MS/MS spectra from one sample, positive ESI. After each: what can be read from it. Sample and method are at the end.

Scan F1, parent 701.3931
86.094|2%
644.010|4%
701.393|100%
Ion formula C30H62NaO16+; adduct and structure open. This ion alone may not settle the call. Retention 213 s.

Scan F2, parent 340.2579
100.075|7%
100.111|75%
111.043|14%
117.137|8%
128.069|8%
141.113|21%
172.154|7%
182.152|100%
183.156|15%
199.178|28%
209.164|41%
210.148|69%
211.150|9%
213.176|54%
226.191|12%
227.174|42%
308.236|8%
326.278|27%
Ion formula probably C18H34N3O3+. Confidence 0.61. Retention 226 s.
Candidates for C18H33N3O3 [M+H]+, with the chance of each: 23% O=C1CCCCCNC(=O)CCCCC(=O)NCCCCCCN1 (in silico) | 77% none of these
Annotated peaks: 100.075: C5H10NO+ | 100.111: C6H14N+ | 209.164: C12H21N2O+ | 210.148: C12H20NO2+ | 226.191: C12H24N3O+ | 227.174: C12H23N2O2+ | 308.236: C17H30N3O2+ loss of CH4O

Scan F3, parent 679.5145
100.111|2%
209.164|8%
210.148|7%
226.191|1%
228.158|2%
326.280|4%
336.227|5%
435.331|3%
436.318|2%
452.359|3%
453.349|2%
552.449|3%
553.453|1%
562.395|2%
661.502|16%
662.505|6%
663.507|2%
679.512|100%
[M+H]+ of C36H66N6O6; best candidate, uncertain: O=C1CCCCC(=O)NCCCCCCNC(=O)CCCCC(=O)NCCCCCCNC(=O)CCCCC(=O)NCCCCCCN1. Confidence 0.60. Retention 226 s.
Candidates for C36H66N6O6 [M+H]+, with the chance of each: 60% O=C1CCCCC(=O)NCCCCCCNC(=O)CCCCC(=O)NCCCCCCNC(=O)CCCCC(=O)NCCCCCCN1 | 40% none of these
Annotated peaks: 100.111: C6H14N+ | 226.191: C12H24N3O+ | 326.280: C18H36N3O2+ | 452.359: C24H46N5O3+ | 562.395: C30H52N5O5+ | 661.502: C36H65N6O5+ loss of H2O | 679.512: C36H67N6O6+ precursor

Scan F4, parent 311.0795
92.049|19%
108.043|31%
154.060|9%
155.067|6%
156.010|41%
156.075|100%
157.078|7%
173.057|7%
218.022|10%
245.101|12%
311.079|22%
[M+H]+ of C12H14N4O4S, probably Sulfadimethoxine, COc1cc(NS(=O)(=O)c2ccc(N)cc2)nc(OC)n1. Retention 232 s.

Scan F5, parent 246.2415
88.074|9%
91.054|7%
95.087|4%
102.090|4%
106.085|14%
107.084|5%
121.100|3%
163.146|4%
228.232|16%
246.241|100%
Ion formula C14H32NO2+; adduct and structure open. A better scan would help confirm this. Retention 273 s.

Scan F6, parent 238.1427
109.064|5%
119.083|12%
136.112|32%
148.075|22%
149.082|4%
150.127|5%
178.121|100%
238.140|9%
Likely formula C13H19NO3 ([M+H]+, ion C13H20NO3+). Confidence 0.85. Retention 296 s.
Annotated peaks: 136.112: C9H14N+ | 148.075: C9H10NO+ loss of C4H10O2 | 150.127: C10H16N+ loss of C3H4O3 | 178.121: C11H16NO+ loss of C2H4O2

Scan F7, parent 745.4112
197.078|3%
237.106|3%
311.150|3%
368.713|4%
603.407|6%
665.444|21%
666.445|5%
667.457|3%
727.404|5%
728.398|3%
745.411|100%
Neutral losses: H2O to 727.404, HPO3 to 665.444. Formula: undetermined. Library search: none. Retention 356 s.

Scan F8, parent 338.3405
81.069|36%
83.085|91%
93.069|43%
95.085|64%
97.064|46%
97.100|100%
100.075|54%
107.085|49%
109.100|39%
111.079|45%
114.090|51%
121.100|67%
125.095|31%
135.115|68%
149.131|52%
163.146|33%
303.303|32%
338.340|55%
Ion formula probably C22H44NO+. Confidence 0.80. Retention 554 s.
Annotated peaks: 81.069: C6H9+ | 83.085: C6H11+ | 93.069: C7H9+ | 95.085: C7H11+ | 97.064: C6H9O+ | 97.100: C7H13+ | 100.075: C5H10NO+ | 107.085: C8H11+ | 114.090: C6H12NO+ | 125.095: C8H13O+ | 303.303: C22H39+ loss of H2O + NH3 | 338.340: C22H44NO+ precursor

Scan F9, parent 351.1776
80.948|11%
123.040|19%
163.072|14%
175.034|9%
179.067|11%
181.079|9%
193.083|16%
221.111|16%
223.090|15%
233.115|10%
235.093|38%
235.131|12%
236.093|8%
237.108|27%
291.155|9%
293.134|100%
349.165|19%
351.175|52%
Likely formula C17H28O6 ([M+Na]+, ion C17H28NaO6+). Confidence 0.81. Retention 611 s.
Annotated peaks: 163.072: C8H12NaO2+ | 179.067: C8H12NaO3+ | 193.083: C9H14NaO3+ | 233.115: C12H18NaO3+ | 235.093: C11H16NaO4+ | 235.131: C12H20NaO3+ | 237.108: C11H18NaO4+ | 291.155: C15H24NaO4+ loss of C2H4O2 | 293.134: C14H22NaO5+ loss of C3H6O | 351.175: C17H28NaO6+ precursor

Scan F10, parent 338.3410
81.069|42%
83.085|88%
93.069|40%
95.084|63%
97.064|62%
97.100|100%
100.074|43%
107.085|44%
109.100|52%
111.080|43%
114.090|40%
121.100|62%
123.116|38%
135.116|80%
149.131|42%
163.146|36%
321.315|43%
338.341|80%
Likely formula C22H43NO ([M+H]+, ion C22H44NO+). Class: Fatty Acyls. Confidence 0.96. Retention 615 s.
Annotated peaks: 81.069: C6H9+ | 83.085: C6H11+ | 93.069: C7H9+ | 95.084: C7H11+ | 97.064: C6H9O+ | 97.100: C7H13+ | 107.085: C8H11+ | 111.080: C7H11O+ | 123.116: C9H15+ | 135.116: C10H15+ | 321.315: C22H41O+ loss of NH3 | 338.341: C22H44NO+ precursor

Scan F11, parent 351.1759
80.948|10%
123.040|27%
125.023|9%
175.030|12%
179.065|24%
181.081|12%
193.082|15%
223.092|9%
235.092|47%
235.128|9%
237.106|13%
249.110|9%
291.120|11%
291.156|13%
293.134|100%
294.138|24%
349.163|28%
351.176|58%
Ion formula probably C17H28NaO6+. A better scan would help confirm this. Retention 644 s.

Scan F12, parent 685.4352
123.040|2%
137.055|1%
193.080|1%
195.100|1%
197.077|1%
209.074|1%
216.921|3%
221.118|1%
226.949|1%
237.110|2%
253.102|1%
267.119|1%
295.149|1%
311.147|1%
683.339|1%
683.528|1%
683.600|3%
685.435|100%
Ion formula C42H63NaO4P+; adduct and structure open. This ion alone may not settle the call. Retention 673 s.

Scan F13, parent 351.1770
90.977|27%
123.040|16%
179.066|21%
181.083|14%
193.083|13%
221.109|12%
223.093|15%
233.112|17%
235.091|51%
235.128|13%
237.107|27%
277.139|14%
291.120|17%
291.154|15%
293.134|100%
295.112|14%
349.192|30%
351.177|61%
Ion formula probably C17H28NaO6+. A better scan would help confirm this. Retention 674 s.

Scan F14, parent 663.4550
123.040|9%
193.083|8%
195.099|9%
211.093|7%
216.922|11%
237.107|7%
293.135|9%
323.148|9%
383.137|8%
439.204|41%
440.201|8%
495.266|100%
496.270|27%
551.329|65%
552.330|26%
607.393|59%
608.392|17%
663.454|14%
[M+H]+ of C42H63O4P, probably Tris(2,4-di-tert-butylphenyl)phosphate, CC(C)(C)c1ccc(OP(=O)(Oc2ccc(C(C)(C)C)cc2C(C)(C)C)Oc2ccc(C(C)(C)C)cc2C(C)(C)C)c(C(C)(C)C)c1. Class: Organic phosphoric acids and derivatives. Confidence 0.80. Retention 676 s.
Candidates for C42H63O4P [M+H]+, with the chance of each: 80% Tris(2,4-di-tert-butylphenyl)phosphate, CC(C)(C)c1ccc(OP(=O)(Oc2ccc(C(C)(C)C)cc2C(C)(C)C)Oc2ccc(C(C)(C)C)cc2C(C)(C)C)c(C(C)(C)C)c1 | 20% none of these
Annotated peaks: 293.135: C23H17+ | 439.204: C26H32O4P+ | 495.266: C30H40O4P+ | 551.329: C34H48O4P+ | 607.393: C38H56O4P+ loss of C4H8 | 663.454: C42H64O4P+ precursor

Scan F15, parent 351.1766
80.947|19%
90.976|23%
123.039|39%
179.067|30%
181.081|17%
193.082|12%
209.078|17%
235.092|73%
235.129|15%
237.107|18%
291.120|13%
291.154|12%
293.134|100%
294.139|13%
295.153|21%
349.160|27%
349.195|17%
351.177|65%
Ion formula probably C17H28NaO6+. A better scan would help confirm this. Retention 706 s.

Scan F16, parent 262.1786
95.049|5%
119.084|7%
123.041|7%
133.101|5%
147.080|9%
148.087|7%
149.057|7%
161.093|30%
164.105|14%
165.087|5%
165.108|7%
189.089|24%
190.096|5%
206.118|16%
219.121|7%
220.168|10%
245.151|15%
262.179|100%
Ion formula C16H24NO2+; adduct and structure open. A better scan would help confirm this. Retention 728 s.

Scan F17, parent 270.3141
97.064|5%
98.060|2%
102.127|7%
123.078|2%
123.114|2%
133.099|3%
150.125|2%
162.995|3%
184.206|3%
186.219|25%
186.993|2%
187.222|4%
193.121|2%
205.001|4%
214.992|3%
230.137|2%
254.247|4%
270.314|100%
Ion formula C18H40N+; adduct and structure open. A better scan would help confirm this. Retention 729 s.

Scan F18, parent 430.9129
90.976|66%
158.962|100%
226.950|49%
Likely inorganic or metal-containing ion. Confidence 0.80. Retention 730 s.

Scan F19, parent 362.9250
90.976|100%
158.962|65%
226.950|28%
Likely salt cluster ion: C5H5O10Na6+. Confidence 0.94. Retention 730 s.

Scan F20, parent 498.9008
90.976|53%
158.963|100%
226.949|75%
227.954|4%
Likely salt cluster ion: C7H3O10F6Na6+. Confidence 0.96. Retention 732 s.

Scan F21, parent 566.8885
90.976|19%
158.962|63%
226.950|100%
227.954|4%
Likely inorganic or metal-containing ion. Confidence 0.80. Retention 732 s.

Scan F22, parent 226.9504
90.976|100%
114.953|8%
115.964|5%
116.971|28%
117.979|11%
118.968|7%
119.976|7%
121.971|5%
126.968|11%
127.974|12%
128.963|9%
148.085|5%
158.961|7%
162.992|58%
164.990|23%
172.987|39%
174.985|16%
Likely salt cluster ion: C3H3O6Na4+. Confidence 0.95. Retention 733 s.

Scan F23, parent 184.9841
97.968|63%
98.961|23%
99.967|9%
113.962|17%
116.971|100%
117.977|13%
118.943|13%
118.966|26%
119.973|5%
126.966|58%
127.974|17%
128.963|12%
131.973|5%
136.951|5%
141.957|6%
Likely inorganic or metal-containing ion. A better scan would help confirm this. Confidence 0.68. Retention 737 s.

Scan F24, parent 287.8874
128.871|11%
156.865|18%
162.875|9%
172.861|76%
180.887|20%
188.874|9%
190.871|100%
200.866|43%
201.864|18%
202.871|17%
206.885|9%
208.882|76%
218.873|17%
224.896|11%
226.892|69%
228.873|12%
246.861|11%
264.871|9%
Likely inorganic or metal-containing ion. Confidence 0.80. Retention 742 s.

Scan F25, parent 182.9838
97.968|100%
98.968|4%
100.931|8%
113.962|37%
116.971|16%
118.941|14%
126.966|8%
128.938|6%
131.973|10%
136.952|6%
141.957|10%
Likely inorganic or metal-containing ion. Confidence 0.80. Retention 743 s.

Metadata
Source given for the study: fish gut microbiome
Mass spectrometer: maXis
Material: gut microbiome culture with seaweed
Method: maXis LC-MS/MS
Data set: Seaweed Digestion Cultures
